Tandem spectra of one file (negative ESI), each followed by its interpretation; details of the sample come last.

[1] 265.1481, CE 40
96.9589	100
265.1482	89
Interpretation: Best ion formula, uncertain: C12H25O4S-. Eluted at 3.0 min.

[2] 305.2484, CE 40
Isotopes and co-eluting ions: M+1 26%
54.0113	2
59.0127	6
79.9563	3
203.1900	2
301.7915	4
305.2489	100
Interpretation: Best ion formula, uncertain: C20H33O2-. This scan alone may not settle the call. Eluted at 3.1 min.

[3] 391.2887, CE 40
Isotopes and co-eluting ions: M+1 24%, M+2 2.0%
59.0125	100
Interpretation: Best ion formula, uncertain: C21H41O6-. What was isolated is the M+2 isotope of that ion. Eluted at 3.0 min.

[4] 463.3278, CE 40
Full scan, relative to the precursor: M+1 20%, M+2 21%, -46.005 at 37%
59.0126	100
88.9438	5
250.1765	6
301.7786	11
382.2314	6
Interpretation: Best ion formula, uncertain: C24H47O8-. This scan alone may not settle the call. Eluted at 3.0 min.

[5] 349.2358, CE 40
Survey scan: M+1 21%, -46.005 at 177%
90.0315	6
281.2487	100	C18H33O2- (loss of CHNaO2)
301.7982	10
349.2354	37	precursor
Interpretation: Best ion formula, uncertain: C19H34NaO4-. Another ion of the same compound would help confirm this. Confidence 0.53. Eluted at 3.0 min.

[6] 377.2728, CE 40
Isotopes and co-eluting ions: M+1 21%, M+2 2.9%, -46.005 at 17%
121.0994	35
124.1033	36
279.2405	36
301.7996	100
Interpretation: Best ion formula, uncertain: C20H41O4S-. Another ion of the same compound would help confirm this. Some main peaks are unassigned, so the spectrum may be mixed. Eluted at 2.9 min.

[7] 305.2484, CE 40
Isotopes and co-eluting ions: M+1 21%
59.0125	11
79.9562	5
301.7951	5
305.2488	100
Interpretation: Best ion formula, uncertain: C20H33O2-. This scan alone may not settle the call. Eluted at 3.0 min.

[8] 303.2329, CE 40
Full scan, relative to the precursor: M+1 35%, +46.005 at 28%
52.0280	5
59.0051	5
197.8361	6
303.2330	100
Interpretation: Best ion formula, uncertain: C20H31O2-. This scan alone may not settle the call. Eluted at 3.0 min.

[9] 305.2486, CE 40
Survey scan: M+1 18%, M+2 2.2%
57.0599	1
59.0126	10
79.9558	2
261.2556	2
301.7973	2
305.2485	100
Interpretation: Best ion formula, uncertain: C20H33O2-. This scan alone may not settle the call. Eluted at 3.0 min.

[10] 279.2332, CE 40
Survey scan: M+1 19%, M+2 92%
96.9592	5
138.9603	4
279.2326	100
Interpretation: Best ion formula, uncertain: C18H31O2-. This scan alone may not settle the call. Eluted at 3.0 min.

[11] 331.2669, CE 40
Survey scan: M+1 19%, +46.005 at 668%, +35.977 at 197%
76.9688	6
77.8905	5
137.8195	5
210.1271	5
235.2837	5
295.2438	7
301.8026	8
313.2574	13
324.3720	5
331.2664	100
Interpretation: Best ion formula, uncertain: C19H39O2S-. This scan alone may not settle the call. Eluted at 2.9 min.

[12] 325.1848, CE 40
66.9892	3
104.9262	2
154.0972	3
183.0115	34	C8H7O3S-
209.1577	3
325.1846	100	precursor
Interpretation: Likely formula C18H30O3S ([M-H]-, ion C18H29O3S-). Class: Benzene and substituted derivatives. Confidence 0.82. Eluted at 3.1 min.
Chance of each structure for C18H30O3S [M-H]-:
  Dodecylbenzenesulfonic acid, CCCCCCCCCCCCc1ccc(S(=O)(=O)O)cc1 0.30
  4-dodecan-3-ylbenzenesulfonic acid, CCCCCCCCCC(CC)c1ccc(S(=O)(=O)O)cc1 0.16
  2-dodecylbenzenesulfonic acid, CCCCCCCCCCCCc1ccccc1S(=O)(=O)O 0.07
  other 0.47

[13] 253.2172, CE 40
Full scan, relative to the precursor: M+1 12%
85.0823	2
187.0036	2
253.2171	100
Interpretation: Best ion formula, uncertain: C16H29O2-. This scan alone may not settle the call. Eluted at 3.0 min.

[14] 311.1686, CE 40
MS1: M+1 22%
101.9550	3
183.0111	45	C8H7O3S-
205.0460	3
301.7789	11
301.8160	6
311.1687	100	precursor
Interpretation: Likely formula C17H28O3S ([M-H]-, ion C17H27O3S-). Class: Benzene and substituted derivatives. This scan alone may not settle the call. Confidence 0.93. Eluted at 3.1 min.
Chance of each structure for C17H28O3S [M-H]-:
  4-undecan-3-ylbenzenesulfonic acid, CCCCCCCCC(CC)c1ccc(S(=O)(=O)O)cc1 0.12
  4-undecan-6-ylbenzenesulfonic acid, CCCCCC(CCCCC)c1ccc(S(=O)(=O)O)cc1 0.10
  C11-LAS, CCCCCCC(CCCC)c1ccc(S(=O)(=O)O)cc1 0.06
  4-undecan-2-ylbenzenesulfonic acid, CCCCCCCCCC(C)c1ccc(S(=O)(=O)O)cc1 0.06
  other 0.66

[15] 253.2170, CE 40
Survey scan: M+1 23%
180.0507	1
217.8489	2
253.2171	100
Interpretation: Best ion formula, uncertain: C16H29O2-. This scan alone may not settle the call. Eluted at 3.1 min.

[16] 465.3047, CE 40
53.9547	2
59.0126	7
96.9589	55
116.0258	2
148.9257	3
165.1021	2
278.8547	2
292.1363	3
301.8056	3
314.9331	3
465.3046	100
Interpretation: Ion formula C27H45O4S-; adduct and structure open. This scan alone may not settle the call. Eluted at 3.0 min.

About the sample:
Organism: Homo sapiens
Mass spectrometer: Thermo Q Exactive HF hybrid Orbitrap
Preparation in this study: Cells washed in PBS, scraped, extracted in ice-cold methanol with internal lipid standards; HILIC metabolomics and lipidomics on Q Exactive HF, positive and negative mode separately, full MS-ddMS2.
Run details: material: A549 cells; treatment: mock infection (DMEM only); strain: A549; time: 4 days
Study: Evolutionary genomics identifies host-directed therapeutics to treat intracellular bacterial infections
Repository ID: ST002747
